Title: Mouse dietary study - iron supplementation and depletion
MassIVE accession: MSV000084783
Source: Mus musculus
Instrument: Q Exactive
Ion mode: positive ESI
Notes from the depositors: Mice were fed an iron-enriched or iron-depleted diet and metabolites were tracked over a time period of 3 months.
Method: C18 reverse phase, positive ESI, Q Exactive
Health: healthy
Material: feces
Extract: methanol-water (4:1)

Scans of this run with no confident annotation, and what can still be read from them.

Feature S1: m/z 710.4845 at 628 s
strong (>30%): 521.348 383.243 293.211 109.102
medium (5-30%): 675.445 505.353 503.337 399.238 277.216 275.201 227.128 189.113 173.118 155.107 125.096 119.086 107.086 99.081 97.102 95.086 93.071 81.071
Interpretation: Tentative composition C39H68NO10+. Estimated probability 0.53.
Annotated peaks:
- m/z 81.071 C6H9+
- m/z 93.071 C7H9+
- m/z 95.086 C7H11+
- m/z 97.102 C7H13+
- m/z 99.081 C6H11O+
- m/z 107.086 C8H11+
- m/z 109.102 C8H13+
- m/z 119.086 C9H11+
- m/z 125.096 C8H13O+
- m/z 155.107 C9H15O2+
- m/z 173.118 C9H17O3+
- m/z 189.113 C9H17O4+
- m/z 227.128 C12H19O4+
- m/z 275.201 C18H27O2+
- m/z 277.216 C18H29O2+
- m/z 293.211 C18H29O3+
- m/z 383.243 C21H35O6+
- m/z 399.238 C21H35O7+
- m/z 505.353 C30H49O6+
- m/z 521.348 C30H49O7+

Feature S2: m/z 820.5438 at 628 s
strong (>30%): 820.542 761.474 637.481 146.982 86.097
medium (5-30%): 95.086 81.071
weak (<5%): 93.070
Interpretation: Likely formula C44H80NO9P ([M+Na]+, ion C44H80NNaO9P+). Estimated probability 0.73.
Annotated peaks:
- m/z 81.071 C6H9+
- m/z 86.097 C5H12N+
- m/z 93.070 C7H9+
- m/z 95.086 C7H11+
- m/z 146.982 C2H5NaO4P+
- m/z 761.474 C41H71NaO9P+
- m/z 820.542 C44H80NNaO9P+ (precursor)

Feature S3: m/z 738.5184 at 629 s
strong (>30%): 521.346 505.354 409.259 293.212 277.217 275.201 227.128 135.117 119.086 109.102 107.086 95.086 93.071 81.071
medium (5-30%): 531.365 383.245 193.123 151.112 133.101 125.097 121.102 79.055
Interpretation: By mass alone: 151.112 C10H15O+, 135.117 C10H15+, 125.097 C8H13O+, 121.102 C9H13+, 119.086 C9H11+, 109.102 C8H13+, 107.086 C8H11+, 95.086 C7H11+, 93.071 C7H9+, 81.071 C6H9+, 79.055 C6H7+.

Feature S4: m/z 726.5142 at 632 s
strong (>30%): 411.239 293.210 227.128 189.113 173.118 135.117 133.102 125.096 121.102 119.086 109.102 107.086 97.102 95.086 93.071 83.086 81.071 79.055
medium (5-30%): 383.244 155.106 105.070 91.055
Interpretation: Likely formula C40H68O10 ([M+NH4]+, ion C40H72NO10+). Estimated probability 0.81.
Annotated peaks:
- m/z 79.055 C6H7+
- m/z 81.071 C6H9+
- m/z 83.086 C6H11+
- m/z 91.055 C7H7+
- m/z 93.071 C7H9+
- m/z 95.086 C7H11+
- m/z 97.102 C7H13+
- m/z 105.070 C8H9+
- m/z 107.086 C8H11+
- m/z 109.102 C8H13+
- m/z 119.086 C9H11+
- m/z 121.102 C9H13+
- m/z 125.096 C8H13O+
- m/z 133.102 C10H13+
- m/z 135.117 C10H15+
- m/z 155.106 C9H15O2+
- m/z 173.118 C9H17O3+
- m/z 189.113 C9H17O4+
- m/z 227.128 C12H19O4+
- m/z 383.244 C21H35O6+
- m/z 411.239 C22H35O7+

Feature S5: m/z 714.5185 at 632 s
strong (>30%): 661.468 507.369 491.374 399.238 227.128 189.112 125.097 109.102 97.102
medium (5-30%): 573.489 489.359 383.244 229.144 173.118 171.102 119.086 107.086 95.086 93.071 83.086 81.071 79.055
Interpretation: Tentative composition C39H72NO10+.
Annotated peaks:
- m/z 79.055 C6H7+
- m/z 81.071 C6H9+
- m/z 83.086 C6H11+
- m/z 93.071 C7H9+
- m/z 95.086 C7H11+
- m/z 97.102 C7H13+
- m/z 107.086 C8H11+
- m/z 109.102 C8H13+
- m/z 119.086 C9H11+
- m/z 125.097 C8H13O+
- m/z 171.102 C9H15O3+
- m/z 173.118 C9H17O3+
- m/z 189.112 C9H17O4+
- m/z 227.128 C12H19O4+
- m/z 229.144 C12H21O4+
- m/z 383.244 C21H35O6+
- m/z 399.238 C21H35O7+
- m/z 491.374 C30H51O5+
- m/z 507.369 C30H51O6+
- m/z 573.489 C37H65O4+
- m/z 661.468 C39H65O8+

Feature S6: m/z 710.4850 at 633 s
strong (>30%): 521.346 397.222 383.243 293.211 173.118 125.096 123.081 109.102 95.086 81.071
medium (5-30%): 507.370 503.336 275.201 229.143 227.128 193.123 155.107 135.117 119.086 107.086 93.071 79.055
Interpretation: Tentative composition C39H68NO10+. Estimated probability 0.53.
Annotated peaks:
- m/z 79.055 C6H7+
- m/z 81.071 C6H9+
- m/z 93.071 C7H9+
- m/z 95.086 C7H11+
- m/z 107.086 C8H11+
- m/z 109.102 C8H13+
- m/z 119.086 C9H11+
- m/z 123.081 C8H11O+
- m/z 125.096 C8H13O+
- m/z 135.117 C10H15+
- m/z 155.107 C9H15O2+
- m/z 173.118 C9H17O3+
- m/z 193.123 C12H17O2+
- m/z 227.128 C12H19O4+
- m/z 275.201 C18H27O2+
- m/z 293.211 C18H29O3+
- m/z 383.243 C21H35O6+
- m/z 397.222 C21H33O7+
- m/z 507.370 C30H51O6+

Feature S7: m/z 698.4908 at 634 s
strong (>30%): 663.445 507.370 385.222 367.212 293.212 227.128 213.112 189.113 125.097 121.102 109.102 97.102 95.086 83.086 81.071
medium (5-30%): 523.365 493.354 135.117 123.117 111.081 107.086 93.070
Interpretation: Tentative composition C42H69NO5P+. Another ion of the same compound would help confirm this. Estimated probability 0.57.
Annotated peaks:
- m/z 81.071 C6H9+
- m/z 83.086 C6H11+
- m/z 93.070 C7H9+
- m/z 95.086 C7H11+
- m/z 97.102 C7H13+
- m/z 107.086 C8H11+
- m/z 109.102 C8H13+
- m/z 111.081 C7H11O+
- m/z 121.102 C9H13+
- m/z 123.117 C9H15+
- m/z 125.097 C8H13O+
- m/z 135.117 C10H15+

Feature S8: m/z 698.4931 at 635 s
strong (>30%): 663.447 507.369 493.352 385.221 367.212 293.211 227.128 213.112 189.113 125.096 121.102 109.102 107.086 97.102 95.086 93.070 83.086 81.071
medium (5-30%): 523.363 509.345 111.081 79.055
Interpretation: By mass alone: 125.096 C8H13O+, 121.102 C9H13+, 111.081 C7H11O+, 109.102 C8H13+, 107.086 C8H11+, 97.102 C7H13+, 95.086 C7H11+, 93.070 C7H9+, 83.086 C6H11+, 81.071 C6H9+, 79.055 C6H7+.

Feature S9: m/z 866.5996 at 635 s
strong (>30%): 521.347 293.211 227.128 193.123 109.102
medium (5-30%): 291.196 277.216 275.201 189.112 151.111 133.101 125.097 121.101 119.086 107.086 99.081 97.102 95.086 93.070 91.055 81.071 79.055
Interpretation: Tentative composition C48H84NO12+. Estimated probability 0.69.
Annotated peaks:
- m/z 79.055 C6H7+
- m/z 81.071 C6H9+
- m/z 91.055 C7H7+
- m/z 93.070 C7H9+
- m/z 95.086 C7H11+
- m/z 97.102 C7H13+
- m/z 99.081 C6H11O+
- m/z 107.086 C8H11+
- m/z 109.102 C8H13+
- m/z 119.086 C9H11+
- m/z 121.101 C9H13+
- m/z 125.097 C8H13O+
- m/z 133.101 C10H13+
- m/z 193.123 C12H17O2+
- m/z 227.128 C12H19O4+
- m/z 275.201 C18H27O2+
- m/z 291.196 C18H27O3+
- m/z 293.211 C18H29O3+

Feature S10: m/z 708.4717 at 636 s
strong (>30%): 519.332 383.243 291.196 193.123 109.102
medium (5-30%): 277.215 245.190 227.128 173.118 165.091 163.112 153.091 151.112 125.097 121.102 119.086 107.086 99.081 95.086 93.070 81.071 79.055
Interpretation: Tentative composition C39H66NO10+.
Annotated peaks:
- m/z 79.055 C6H7+
- m/z 81.071 C6H9+
- m/z 93.070 C7H9+
- m/z 95.086 C7H11+
- m/z 99.081 C6H11O+
- m/z 107.086 C8H11+
- m/z 109.102 C8H13+
- m/z 119.086 C9H11+
- m/z 121.102 C9H13+
- m/z 125.097 C8H13O+
- m/z 151.112 C10H15O+
- m/z 153.091 C9H13O2+
- m/z 163.112 C11H15O+
- m/z 165.091 C10H13O2+
- m/z 173.118 C9H17O3+
- m/z 193.123 C12H17O2+
- m/z 227.128 C12H19O4+
- m/z 245.190 C17H25O+
- m/z 291.196 C18H27O3+
- m/z 383.243 C21H35O6+

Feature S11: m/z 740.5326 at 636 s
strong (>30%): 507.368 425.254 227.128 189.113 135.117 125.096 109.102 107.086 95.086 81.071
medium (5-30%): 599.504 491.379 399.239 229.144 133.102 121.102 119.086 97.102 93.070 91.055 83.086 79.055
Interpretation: Tentative composition C41H74NO10+. Estimated probability 0.70.
Annotated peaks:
- m/z 79.055 C6H7+
- m/z 81.071 C6H9+
- m/z 83.086 C6H11+
- m/z 91.055 C7H7+
- m/z 93.070 C7H9+
- m/z 95.086 C7H11+
- m/z 97.102 C7H13+
- m/z 107.086 C8H11+
- m/z 109.102 C8H13+
- m/z 119.086 C9H11+
- m/z 121.102 C9H13+
- m/z 125.096 C8H13O+
- m/z 133.102 C10H13+
- m/z 135.117 C10H15+
- m/z 189.113 C9H17O4+
- m/z 227.128 C12H19O4+
- m/z 229.144 C12H21O4+
- m/z 399.239 C21H35O7+
- m/z 425.254 C23H37O7+
- m/z 507.368 C30H51O6+
- m/z 599.504 C39H67O4+

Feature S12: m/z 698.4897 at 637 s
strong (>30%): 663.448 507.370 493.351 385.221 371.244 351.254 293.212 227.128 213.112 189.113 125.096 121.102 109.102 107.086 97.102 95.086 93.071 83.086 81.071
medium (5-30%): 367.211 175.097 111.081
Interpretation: By mass alone: 125.096 C8H13O+, 121.102 C9H13+, 111.081 C7H11O+, 109.102 C8H13+, 107.086 C8H11+, 97.102 C7H13+, 95.086 C7H11+, 93.071 C7H9+, 83.086 C6H11+, 81.071 C6H9+.

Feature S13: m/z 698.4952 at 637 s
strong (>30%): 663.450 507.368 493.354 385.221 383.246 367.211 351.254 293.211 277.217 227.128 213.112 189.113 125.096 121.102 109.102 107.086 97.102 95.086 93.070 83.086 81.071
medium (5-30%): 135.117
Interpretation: By mass alone: 135.117 C10H15+, 125.096 C8H13O+, 121.102 C9H13+, 109.102 C8H13+, 107.086 C8H11+, 97.102 C7H13+, 95.086 C7H11+, 93.070 C7H9+, 83.086 C6H11+, 81.071 C6H9+.

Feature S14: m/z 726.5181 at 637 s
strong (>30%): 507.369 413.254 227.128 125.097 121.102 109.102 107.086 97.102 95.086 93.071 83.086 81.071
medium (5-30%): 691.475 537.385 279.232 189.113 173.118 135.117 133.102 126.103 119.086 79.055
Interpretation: Likely formula C40H68O10 ([M+NH4]+, ion C40H72NO10+). Estimated probability 0.81.
Annotated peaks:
- m/z 79.055 C6H7+
- m/z 81.071 C6H9+
- m/z 83.086 C6H11+
- m/z 93.071 C7H9+
- m/z 95.086 C7H11+
- m/z 97.102 C7H13+
- m/z 107.086 C8H11+
- m/z 109.102 C8H13+
- m/z 119.086 C9H11+
- m/z 121.102 C9H13+
- m/z 125.097 C8H13O+
- m/z 133.102 C10H13+
- m/z 135.117 C10H15+
- m/z 173.118 C9H17O3+
- m/z 189.113 C9H17O4+
- m/z 227.128 C12H19O4+
- m/z 413.254 C22H37O7+
- m/z 507.369 C30H51O6+

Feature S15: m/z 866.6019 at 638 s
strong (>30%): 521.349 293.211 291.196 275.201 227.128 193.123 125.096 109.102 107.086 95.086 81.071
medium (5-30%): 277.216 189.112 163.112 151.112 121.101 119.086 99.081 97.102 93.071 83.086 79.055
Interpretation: Tentative composition C48H84NO12+. Estimated probability 0.69.
Annotated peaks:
- m/z 79.055 C6H7+
- m/z 81.071 C6H9+
- m/z 83.086 C6H11+
- m/z 93.071 C7H9+
- m/z 95.086 C7H11+
- m/z 97.102 C7H13+
- m/z 99.081 C6H11O+
- m/z 107.086 C8H11+
- m/z 109.102 C8H13+
- m/z 119.086 C9H11+
- m/z 121.101 C9H13+
- m/z 125.096 C8H13O+
- m/z 151.112 C10H15O+
- m/z 163.112 C11H15O+
- m/z 189.112 C9H17O4+
- m/z 193.123 C12H17O2+
- m/z 227.128 C12H19O4+
- m/z 277.216 C18H29O2+
- m/z 291.196 C18H27O3+
- m/z 293.211 C18H29O3+
- m/z 521.349 C30H49O7+

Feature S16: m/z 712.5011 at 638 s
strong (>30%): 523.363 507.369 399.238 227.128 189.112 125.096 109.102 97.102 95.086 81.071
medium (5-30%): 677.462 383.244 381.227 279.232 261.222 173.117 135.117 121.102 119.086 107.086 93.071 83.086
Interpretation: Tentative composition C39H70NO10+.
Annotated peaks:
- m/z 81.071 C6H9+
- m/z 83.086 C6H11+
- m/z 93.071 C7H9+
- m/z 95.086 C7H11+
- m/z 97.102 C7H13+
- m/z 107.086 C8H11+
- m/z 109.102 C8H13+
- m/z 119.086 C9H11+
- m/z 121.102 C9H13+
- m/z 125.096 C8H13O+
- m/z 135.117 C10H15+
- m/z 173.117 C9H17O3+
- m/z 189.112 C9H17O4+
- m/z 227.128 C12H19O4+
- m/z 261.222 C18H29O+
- m/z 279.232 C18H31O2+
- m/z 383.244 C21H35O6+
- m/z 399.238 C21H35O7+
- m/z 507.369 C30H51O6+
- m/z 523.363 C30H51O7+

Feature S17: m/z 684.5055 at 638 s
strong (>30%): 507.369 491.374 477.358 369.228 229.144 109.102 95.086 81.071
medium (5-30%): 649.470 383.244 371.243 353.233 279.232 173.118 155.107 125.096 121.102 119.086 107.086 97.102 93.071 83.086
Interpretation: Tentative composition C38H70NO9+.
Annotated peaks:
- m/z 81.071 C6H9+
- m/z 83.086 C6H11+
- m/z 93.071 C7H9+
- m/z 95.086 C7H11+
- m/z 97.102 C7H13+
- m/z 107.086 C8H11+
- m/z 109.102 C8H13+
- m/z 119.086 C9H11+
- m/z 121.102 C9H13+
- m/z 125.096 C8H13O+
- m/z 155.107 C9H15O2+
- m/z 173.118 C9H17O3+
- m/z 229.144 C12H21O4+
- m/z 353.233 C20H33O5+
- m/z 369.228 C20H33O6+
- m/z 371.243 C20H35O6+
- m/z 383.244 C21H35O6+
- m/z 477.358 C29H49O5+
- m/z 491.374 C30H51O5+
- m/z 507.369 C30H51O6+
- m/z 649.470 C38H65O8+

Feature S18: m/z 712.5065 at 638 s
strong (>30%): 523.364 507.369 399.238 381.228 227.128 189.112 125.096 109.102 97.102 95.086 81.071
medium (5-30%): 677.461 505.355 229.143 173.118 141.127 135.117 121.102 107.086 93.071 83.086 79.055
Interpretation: By mass alone: 173.118 C9H17O3+, 141.127 C9H17O+, 135.117 C10H15+, 125.096 C8H13O+, 121.102 C9H13+, 109.102 C8H13+, 107.086 C8H11+, 97.102 C7H13+, 95.086 C7H11+, 93.071 C7H9+, 83.086 C6H11+, 81.071 C6H9+, 79.055 C6H7+.

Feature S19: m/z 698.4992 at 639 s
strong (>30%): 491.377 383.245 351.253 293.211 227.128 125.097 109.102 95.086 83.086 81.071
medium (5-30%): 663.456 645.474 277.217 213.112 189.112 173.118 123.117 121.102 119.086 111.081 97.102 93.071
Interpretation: Candidate ion formulas, none certain: C42H68NO7+ (91% of fragment height). Top candidate: [M+H]+ of C42H67NO7. Under C42H68NO7+: assigned ions: 645.474 C39H65O7+, 383.245 C21H35O6+, 351.253 C21H35O4+, 277.217 C18H29O2+, 227.128 C12H19O4+, 213.112 C11H17O4+, 189.112 C9H17O4+, 173.118 C9H17O3+, 125.097 C8H13O+, 123.117 C9H15+, 121.102 C9H13+, 119.086 C9H11+, 111.081 C7H11O+, 109.102 C8H13+, 97.102 C7H13+, 95.086 C7H11+, 93.071 C7H9+, 83.086 C6H11+, 81.071 C6H9+.

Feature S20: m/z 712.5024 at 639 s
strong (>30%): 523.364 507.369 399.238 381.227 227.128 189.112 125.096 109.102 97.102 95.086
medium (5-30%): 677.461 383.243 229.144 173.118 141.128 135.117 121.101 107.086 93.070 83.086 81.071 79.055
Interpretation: Tentative composition C39H70NO10+.
Annotated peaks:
- m/z 79.055 C6H7+
- m/z 81.071 C6H9+
- m/z 83.086 C6H11+
- m/z 93.070 C7H9+
- m/z 95.086 C7H11+
- m/z 97.102 C7H13+
- m/z 107.086 C8H11+
- m/z 109.102 C8H13+
- m/z 121.101 C9H13+
- m/z 125.096 C8H13O+
- m/z 135.117 C10H15+
- m/z 141.128 C9H17O+
- m/z 173.118 C9H17O3+
- m/z 189.112 C9H17O4+
- m/z 227.128 C12H19O4+
- m/z 229.144 C12H21O4+
- m/z 381.227 C21H33O6+
- m/z 399.238 C21H35O7+
- m/z 507.369 C30H51O6+
- m/z 523.364 C30H51O7+

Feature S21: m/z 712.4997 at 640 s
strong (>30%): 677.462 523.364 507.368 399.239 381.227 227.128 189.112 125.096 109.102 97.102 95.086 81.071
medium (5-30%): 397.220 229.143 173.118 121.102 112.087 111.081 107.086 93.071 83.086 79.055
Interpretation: Tentative composition C39H70NO10+.
Annotated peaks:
- m/z 79.055 C6H7+
- m/z 81.071 C6H9+
- m/z 83.086 C6H11+
- m/z 93.071 C7H9+
- m/z 95.086 C7H11+
- m/z 97.102 C7H13+
- m/z 107.086 C8H11+
- m/z 109.102 C8H13+
- m/z 111.081 C7H11O+
- m/z 121.102 C9H13+
- m/z 125.096 C8H13O+
- m/z 173.118 C9H17O3+
- m/z 189.112 C9H17O4+
- m/z 227.128 C12H19O4+
- m/z 229.143 C12H21O4+
- m/z 399.239 C21H35O7+
- m/z 507.368 C30H51O6+
- m/z 523.364 C30H51O7+

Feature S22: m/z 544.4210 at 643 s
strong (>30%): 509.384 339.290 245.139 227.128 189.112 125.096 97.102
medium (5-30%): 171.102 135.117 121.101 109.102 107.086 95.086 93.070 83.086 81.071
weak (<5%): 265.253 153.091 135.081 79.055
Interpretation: Tentative composition C30H58NO7+.
Annotated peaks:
- m/z 79.055 C6H7+
- m/z 81.071 C6H9+
- m/z 83.086 C6H11+
- m/z 93.070 C7H9+
- m/z 95.086 C7H11+
- m/z 97.102 C7H13+
- m/z 107.086 C8H11+
- m/z 109.102 C8H13+
- m/z 121.101 C9H13+
- m/z 125.096 C8H13O+
- m/z 135.081 C9H11O+
- m/z 135.117 C10H15+
- m/z 153.091 C9H13O2+
- m/z 171.102 C9H15O3+
- m/z 189.112 C9H17O4+
- m/z 227.128 C12H19O4+
- m/z 245.139 C12H21O5+
- m/z 265.253 C18H33O+
- m/z 339.290 C21H39O3+
- m/z 509.384 C30H53O6+
